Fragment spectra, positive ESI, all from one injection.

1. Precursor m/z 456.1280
139.039;100 (C7H7O3+) / 456.128;88 (C23H22NO9+ precursor) / 318.097;38 (C16H16NO6+) / 286.070;21 (C15H12NO5+) / 259.083;20 (C14H13NO4+•) / 268.060;20 (C15H10NO4+) / 397.115;16 (C21H19NO7+•) / 163.039;15 (C9H7O3+) / 406.091;10 (C22H16NO7+ (CH6O2 lost)) / 256.060;10 (C14H10NO4+)
-> Best ion formula, uncertain: C23H22NO9+. RT = 127 s

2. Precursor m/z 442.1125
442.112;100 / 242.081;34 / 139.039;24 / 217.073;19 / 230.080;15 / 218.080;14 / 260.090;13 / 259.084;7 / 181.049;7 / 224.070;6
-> Probably not a sample metabolite as such: calcium adduct ion, CaC16H24N3O9+. RT = 128 s

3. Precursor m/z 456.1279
139.039;100 (C7H7O3+) / 456.128;90 (C23H22NO9+ precursor) / 318.097;40 (C16H16NO6+) / 268.060;20 (C15H10NO4+) / 286.070;20 (C15H12NO5+) / 259.084;18 (C14H13NO4+•) / 163.039;17 (C9H7O3+) / 397.115;15 (C21H19NO7+•) / 256.059;11 (C14H10NO4+) / 406.091;10 (C22H16NO7+ (CH6O2 lost))
-> Best ion formula, uncertain: C23H22NO9+. RT = 129 s

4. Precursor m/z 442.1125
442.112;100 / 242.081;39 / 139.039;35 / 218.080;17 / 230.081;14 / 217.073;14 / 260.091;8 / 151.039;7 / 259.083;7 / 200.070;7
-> Probably not a sample metabolite as such: calcium adduct ion, CaC16H24N3O9+. RT = 129 s

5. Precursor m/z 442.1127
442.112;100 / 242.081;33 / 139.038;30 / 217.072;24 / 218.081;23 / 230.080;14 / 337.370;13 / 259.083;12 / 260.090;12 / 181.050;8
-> Probably not a sample metabolite as such: calcium adduct ion, CaC16H24N3O9+. RT = 130 s

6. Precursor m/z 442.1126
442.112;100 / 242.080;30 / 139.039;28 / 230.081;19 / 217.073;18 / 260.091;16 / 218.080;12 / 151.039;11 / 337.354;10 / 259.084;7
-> Probably not a sample metabolite as such: calcium adduct ion, CaC16H24N3O9+. RT = 131 s

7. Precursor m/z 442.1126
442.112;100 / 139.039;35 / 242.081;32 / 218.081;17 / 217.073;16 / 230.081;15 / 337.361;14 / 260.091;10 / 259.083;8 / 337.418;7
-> Probably not a sample metabolite as such: calcium adduct ion, CaC16H24N3O9+. RT = 131 s

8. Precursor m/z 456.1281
139.039;100 (C7H7O3+) / 456.128;88 (C23H22NO9+ precursor) / 318.097;35 (C16H16NO6+) / 286.071;20 (C15H12NO5+) / 268.060;19 (C15H10NO4+) / 163.038;18 (C9H7O3+) / 259.083;17 (C14H13NO4+•) / 397.115;16 (C21H19NO7+•) / 256.060;8 (C14H10NO4+) / 240.064;8
-> Best ion formula, uncertain: C23H22NO9+. RT = 133 s

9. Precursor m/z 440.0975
440.097;100 (C22H18NO9+ precursor) / 240.065;14 (C14H10NO3+) / 378.096;10 (C21H16NO6+ (CH2O3 lost)) / 163.039;5 (C9H7O3+) / 139.039;4 (C7H7O3+) / 258.075;2 (C14H12NO4+) / 260.055;1 (C13H10NO5+) / 216.065;1 (C12H10NO3+) / 270.074;1 / 252.066;1
-> Best ion formula, uncertain: C22H18NO9+. RT = 137 s

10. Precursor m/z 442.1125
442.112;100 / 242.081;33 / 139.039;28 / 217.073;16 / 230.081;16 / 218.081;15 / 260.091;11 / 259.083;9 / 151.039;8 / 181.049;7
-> Probably not a sample metabolite as such: calcium adduct ion, CaC16H24N3O9+. RT = 138 s

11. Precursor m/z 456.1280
139.039;100 (C7H7O3+) / 456.128;93 (C23H22NO9+ precursor) / 318.097;41 (C16H16NO6+) / 286.070;21 (C15H12NO5+) / 268.060;19 (C15H10NO4+) / 259.084;17 (C14H13NO4+•) / 163.039;15 (C9H7O3+) / 397.115;15 (C21H19NO7+•) / 406.092;10 (C22H16NO7+ (CH6O2 lost)) / 256.059;9 (C14H10NO4+)
-> Best ion formula, uncertain: C23H22NO9+. RT = 138 s

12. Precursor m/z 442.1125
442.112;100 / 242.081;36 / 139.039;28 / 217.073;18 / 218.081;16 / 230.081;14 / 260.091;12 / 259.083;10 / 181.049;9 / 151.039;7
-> Probably not a sample metabolite as such: calcium adduct ion, CaC16H24N3O9+. RT = 139 s

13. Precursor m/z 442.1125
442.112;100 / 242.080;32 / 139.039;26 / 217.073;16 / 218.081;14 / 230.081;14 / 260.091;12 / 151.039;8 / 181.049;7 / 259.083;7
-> Probably not a sample metabolite as such: calcium adduct ion, CaC16H24N3O9+. RT = 140 s

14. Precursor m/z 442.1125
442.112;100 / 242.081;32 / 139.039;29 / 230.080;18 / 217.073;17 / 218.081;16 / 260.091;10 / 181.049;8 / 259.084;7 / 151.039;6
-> Probably not a sample metabolite as such: calcium adduct ion, CaC16H24N3O9+. RT = 141 s

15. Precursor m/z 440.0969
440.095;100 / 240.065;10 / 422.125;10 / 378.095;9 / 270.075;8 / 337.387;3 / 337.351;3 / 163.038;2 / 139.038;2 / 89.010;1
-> Best ion formula, uncertain: C22H18NO9+. A better scan would help confirm this. RT = 142 s

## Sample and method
Organism: Neolitsea sericea
Acquired on: Orbitrap Fusion
This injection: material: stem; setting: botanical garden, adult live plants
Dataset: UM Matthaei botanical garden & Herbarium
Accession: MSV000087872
